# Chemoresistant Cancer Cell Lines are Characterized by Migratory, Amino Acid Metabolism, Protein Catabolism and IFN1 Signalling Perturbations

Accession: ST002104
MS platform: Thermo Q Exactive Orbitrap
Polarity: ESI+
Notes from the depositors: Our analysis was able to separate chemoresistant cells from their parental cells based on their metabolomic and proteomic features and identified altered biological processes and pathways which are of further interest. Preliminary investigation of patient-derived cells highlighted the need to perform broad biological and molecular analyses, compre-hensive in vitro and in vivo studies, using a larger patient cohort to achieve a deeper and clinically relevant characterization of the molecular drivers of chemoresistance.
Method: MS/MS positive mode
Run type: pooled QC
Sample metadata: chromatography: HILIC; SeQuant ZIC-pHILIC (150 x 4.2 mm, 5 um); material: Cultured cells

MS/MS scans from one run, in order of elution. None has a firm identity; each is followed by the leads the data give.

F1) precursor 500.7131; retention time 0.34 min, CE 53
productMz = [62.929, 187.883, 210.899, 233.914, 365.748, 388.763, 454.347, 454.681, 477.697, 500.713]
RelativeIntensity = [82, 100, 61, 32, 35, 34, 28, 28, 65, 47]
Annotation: Reads as inorganic or metal-containing ion. Confidence 0.80.

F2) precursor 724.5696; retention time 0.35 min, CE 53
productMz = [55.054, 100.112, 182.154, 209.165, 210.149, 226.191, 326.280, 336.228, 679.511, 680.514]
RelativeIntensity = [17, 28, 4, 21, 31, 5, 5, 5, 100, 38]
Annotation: Fragments with one fitting formula: 100.112 C6H14N+, 55.054 C4H7+.

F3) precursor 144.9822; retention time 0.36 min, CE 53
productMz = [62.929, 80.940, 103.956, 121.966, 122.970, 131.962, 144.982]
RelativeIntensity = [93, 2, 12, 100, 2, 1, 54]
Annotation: Reads as inorganic or metal-containing ion. Confidence 0.80.

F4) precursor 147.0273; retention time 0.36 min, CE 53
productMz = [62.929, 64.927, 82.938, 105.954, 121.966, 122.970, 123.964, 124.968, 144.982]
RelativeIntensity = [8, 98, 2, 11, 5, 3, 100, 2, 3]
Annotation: Reads as inorganic or metal-containing ion. Confidence 0.80. The spectrum may be mixed.

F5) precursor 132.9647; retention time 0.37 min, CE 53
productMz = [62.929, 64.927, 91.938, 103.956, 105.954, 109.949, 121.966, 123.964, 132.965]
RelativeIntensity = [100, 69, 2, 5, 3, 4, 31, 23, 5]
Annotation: Reads as inorganic or metal-containing ion. Confidence 0.80.

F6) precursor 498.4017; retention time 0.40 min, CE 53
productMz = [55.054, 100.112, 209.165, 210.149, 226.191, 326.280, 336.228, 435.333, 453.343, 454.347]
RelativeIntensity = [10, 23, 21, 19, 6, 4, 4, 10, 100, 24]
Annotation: Losses from the precursor: C2H7N to 453.343. Fragments with one fitting formula: 100.112 C6H14N+, 55.054 C4H7+.

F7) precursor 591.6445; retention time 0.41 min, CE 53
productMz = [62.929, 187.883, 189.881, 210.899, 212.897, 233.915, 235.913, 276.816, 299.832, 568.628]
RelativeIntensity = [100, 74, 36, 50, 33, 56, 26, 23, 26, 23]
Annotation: Reads as inorganic or metal-containing ion. Confidence 0.80.

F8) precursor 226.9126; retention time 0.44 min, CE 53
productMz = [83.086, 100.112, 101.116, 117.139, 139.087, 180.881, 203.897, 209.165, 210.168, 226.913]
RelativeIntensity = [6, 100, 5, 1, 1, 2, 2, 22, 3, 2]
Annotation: Unknown. The spectrum may be mixed.

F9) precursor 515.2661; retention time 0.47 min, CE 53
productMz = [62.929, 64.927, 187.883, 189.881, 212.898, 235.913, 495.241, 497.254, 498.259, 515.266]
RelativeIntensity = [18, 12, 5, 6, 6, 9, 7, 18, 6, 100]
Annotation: No confident match or formula.

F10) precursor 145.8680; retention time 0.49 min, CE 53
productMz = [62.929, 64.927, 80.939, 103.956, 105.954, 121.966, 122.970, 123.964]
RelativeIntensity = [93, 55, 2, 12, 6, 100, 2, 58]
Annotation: Reads as inorganic or metal-containing ion. Confidence 0.65. The spectrum may be mixed.

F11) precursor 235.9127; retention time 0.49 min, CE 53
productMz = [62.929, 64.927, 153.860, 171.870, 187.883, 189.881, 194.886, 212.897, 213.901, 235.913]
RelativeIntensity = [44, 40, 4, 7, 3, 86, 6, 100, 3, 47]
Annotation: Reads as inorganic or metal-containing ion. Confidence 0.80.

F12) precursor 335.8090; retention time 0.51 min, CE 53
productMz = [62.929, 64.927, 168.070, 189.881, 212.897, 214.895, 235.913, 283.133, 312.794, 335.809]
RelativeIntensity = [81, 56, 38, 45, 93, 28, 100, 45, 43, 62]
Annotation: Reads as inorganic or metal-containing ion. Confidence 0.80.

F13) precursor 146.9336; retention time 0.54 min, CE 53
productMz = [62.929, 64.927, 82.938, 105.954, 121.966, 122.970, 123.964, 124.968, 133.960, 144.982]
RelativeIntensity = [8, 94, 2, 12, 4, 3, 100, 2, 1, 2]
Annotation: Reads as inorganic or metal-containing ion. Confidence 0.80. The spectrum may be mixed.

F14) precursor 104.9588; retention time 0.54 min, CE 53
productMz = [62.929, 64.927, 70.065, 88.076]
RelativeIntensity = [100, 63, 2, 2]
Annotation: Reads as inorganic or metal-containing ion. Confidence 0.80.

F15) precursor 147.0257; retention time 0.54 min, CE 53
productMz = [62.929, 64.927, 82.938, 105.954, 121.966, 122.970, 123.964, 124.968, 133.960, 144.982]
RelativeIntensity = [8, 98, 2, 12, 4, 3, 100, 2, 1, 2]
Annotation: Reads as inorganic or metal-containing ion. Confidence 0.80. The spectrum may be mixed.

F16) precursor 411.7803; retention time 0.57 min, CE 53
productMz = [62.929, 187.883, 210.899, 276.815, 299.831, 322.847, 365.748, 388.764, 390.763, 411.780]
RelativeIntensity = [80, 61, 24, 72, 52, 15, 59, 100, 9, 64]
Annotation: Reads as inorganic or metal-containing ion. Confidence 0.80.

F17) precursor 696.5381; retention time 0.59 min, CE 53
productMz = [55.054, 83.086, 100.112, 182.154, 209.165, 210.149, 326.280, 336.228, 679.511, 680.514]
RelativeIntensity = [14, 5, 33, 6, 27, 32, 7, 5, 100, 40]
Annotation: [M+NH4]+ of C36H66N6O6; a weak lead is O=C1CCCCC(=O)NCCCCCCNC(=O)CCCCC(=O)NCCCCCCNC(=O)CCCCC(=O)NCCCCCCN1 or something close to it. Confidence 0.51.
Peak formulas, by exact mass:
- 679.511 C36H67N6O6+ loss of NH3
- 326.280 C18H36N3O2+
- 210.149 C12H20NO2+
- 209.165 C12H21N2O+
- 182.154 C11H20NO+
- 100.112 C6H14N+
- 83.086 C6H11+
- 55.054 C4H7+
Ranked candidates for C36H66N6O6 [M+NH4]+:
- O=C1CCCCC(=O)NCCCCCCNC(=O)CCCCC(=O)NCCCCCCNC(=O)CCCCC(=O)NCCCCCCN1 36%
- other 64%

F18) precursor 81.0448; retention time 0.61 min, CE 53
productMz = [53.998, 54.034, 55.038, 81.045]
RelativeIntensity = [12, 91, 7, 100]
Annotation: C4H5N2+; most likely C4H4N2 as [M+H]+. No structure assigned. Confidence 0.89.
Peak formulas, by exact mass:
- 81.045 precursor
- 54.034 C3H4N+ loss of HCN
Ranked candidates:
- Pyrimidine, c1cncnc1 as [M+H]+ 18%
- 1H-imidazol-5-ylmethanol, OCc1cnc[nH]1 as [M+H-H2O]+ 7%
- Pyrazine, c1cnccn1 as [M+H]+ 3%
- other 72%

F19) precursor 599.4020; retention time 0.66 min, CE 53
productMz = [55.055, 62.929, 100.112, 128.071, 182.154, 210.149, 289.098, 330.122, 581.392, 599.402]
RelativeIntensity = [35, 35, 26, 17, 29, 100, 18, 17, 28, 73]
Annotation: Losses from the precursor: H2O to 581.392. Fragments with one fitting formula: 128.071 C6H10NO2+, 100.112 C6H14N+, 55.055 C4H7+.

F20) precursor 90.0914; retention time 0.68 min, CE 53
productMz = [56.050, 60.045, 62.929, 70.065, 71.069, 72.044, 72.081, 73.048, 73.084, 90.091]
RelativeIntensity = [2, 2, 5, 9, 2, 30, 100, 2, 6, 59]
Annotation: [M+H]+ of C4H11NO, probably Dimethylethanolamine, CN(C)CCO. Confidence 0.79.
Peak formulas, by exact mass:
- 90.091 precursor
- 72.081 C4H10N+ loss of H2O
Ranked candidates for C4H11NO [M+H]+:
- Dimethylethanolamine, CN(C)CCO 79%
- other 21%

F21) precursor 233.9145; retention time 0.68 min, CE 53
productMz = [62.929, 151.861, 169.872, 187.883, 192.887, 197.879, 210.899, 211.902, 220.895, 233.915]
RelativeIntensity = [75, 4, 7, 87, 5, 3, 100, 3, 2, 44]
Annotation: Reads as inorganic or metal-containing ion. Confidence 0.80.

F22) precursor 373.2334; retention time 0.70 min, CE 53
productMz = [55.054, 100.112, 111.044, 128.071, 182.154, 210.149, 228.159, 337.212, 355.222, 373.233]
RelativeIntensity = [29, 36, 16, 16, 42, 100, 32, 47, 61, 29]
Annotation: [M+H]+ of C18H32N2O6, probably O=C(O)CCCCC(=O)NCCCCCCNC(=O)CCCCC(=O)O. Confidence 0.76.
Peak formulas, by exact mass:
- 373.233 precursor
- 355.222 C18H31N2O5+ loss of H2O
- 337.212 C18H29N2O4+ loss of 2 H2O
- 228.159 C12H22NO3+ (piece *CCCCCCNC(=O)CCCCC(=O)O)
- 210.149 C12H20NO2+
- 182.154 C11H20NO+
- 128.071 C6H10NO2+
- 111.044 C6H7O2+
- 100.112 C6H14N+
- 55.054 C4H7+
Ranked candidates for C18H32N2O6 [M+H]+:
- O=C(O)CCCCC(=O)NCCCCCCNC(=O)CCCCC(=O)O 76%
- other 24%

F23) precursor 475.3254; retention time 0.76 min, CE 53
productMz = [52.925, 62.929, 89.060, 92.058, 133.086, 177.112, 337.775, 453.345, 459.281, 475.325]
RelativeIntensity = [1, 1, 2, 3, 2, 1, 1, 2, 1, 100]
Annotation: Fragments with one fitting formula: 133.086 C6H13O3+, 89.060 C4H9O2+. Possible markers: 133.086 (polyethylene glycol unit), 89.060 (polyethylene glycol unit).

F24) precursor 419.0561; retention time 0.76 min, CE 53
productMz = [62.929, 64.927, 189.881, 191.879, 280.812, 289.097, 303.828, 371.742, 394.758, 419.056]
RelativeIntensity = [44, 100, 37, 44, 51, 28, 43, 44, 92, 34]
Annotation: Reads as inorganic or metal-containing ion. Confidence 0.80. The spectrum may be mixed.

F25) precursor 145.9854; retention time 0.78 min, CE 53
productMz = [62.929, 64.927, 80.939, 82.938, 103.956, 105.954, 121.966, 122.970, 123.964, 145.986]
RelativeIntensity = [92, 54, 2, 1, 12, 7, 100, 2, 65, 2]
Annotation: Reads as inorganic or metal-containing ion. Confidence 0.80.

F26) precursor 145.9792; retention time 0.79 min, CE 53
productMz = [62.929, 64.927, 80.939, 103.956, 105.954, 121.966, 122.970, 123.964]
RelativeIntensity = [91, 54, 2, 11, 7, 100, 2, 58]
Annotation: Reads as inorganic or metal-containing ion. Confidence 0.80. The spectrum may be mixed.

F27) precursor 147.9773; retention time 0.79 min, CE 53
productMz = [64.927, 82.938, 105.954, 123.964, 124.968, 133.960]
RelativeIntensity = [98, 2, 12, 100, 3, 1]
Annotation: Reads as inorganic or metal-containing ion. Confidence 0.80. The spectrum may be mixed.

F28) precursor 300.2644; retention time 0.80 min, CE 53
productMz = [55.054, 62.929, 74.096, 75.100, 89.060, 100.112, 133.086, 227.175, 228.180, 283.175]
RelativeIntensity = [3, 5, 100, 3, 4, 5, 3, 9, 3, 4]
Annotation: Fragments with one fitting formula: 100.112 C6H14N+, 74.096 C4H12N+. Tentative formulas, best first: C16H34N3O2+ (47% of fragment height).

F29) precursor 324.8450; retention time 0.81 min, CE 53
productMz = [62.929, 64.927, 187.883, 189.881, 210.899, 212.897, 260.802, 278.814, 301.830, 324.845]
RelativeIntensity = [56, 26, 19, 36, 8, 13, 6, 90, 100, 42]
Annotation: Reads as inorganic or metal-containing ion. Confidence 0.80.

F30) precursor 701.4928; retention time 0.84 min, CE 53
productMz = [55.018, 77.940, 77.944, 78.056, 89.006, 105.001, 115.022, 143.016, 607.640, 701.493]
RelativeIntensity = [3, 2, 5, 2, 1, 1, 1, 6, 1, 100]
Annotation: Tentative composition C36H66N6NaO6+. Another ion of the same compound would help confirm this.

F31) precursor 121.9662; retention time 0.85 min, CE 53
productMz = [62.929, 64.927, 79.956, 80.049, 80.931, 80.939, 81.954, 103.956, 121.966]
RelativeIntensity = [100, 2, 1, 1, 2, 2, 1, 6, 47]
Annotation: Reads as inorganic or metal-containing ion. Confidence 0.80.

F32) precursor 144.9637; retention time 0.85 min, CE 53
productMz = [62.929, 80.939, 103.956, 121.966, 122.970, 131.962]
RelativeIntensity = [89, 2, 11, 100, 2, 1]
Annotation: Reads as inorganic or metal-containing ion. Confidence 0.80. The spectrum may be mixed.

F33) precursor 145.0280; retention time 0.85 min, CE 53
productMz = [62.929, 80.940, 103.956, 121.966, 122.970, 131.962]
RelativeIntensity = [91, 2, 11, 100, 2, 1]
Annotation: Reads as inorganic or metal-containing ion. Confidence 0.80. The spectrum may be mixed.

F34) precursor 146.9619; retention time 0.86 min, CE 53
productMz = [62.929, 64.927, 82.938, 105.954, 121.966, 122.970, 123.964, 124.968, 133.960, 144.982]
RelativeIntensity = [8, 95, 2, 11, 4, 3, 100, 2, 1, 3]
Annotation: Reads as inorganic or metal-containing ion. Confidence 0.80. The spectrum may be mixed.
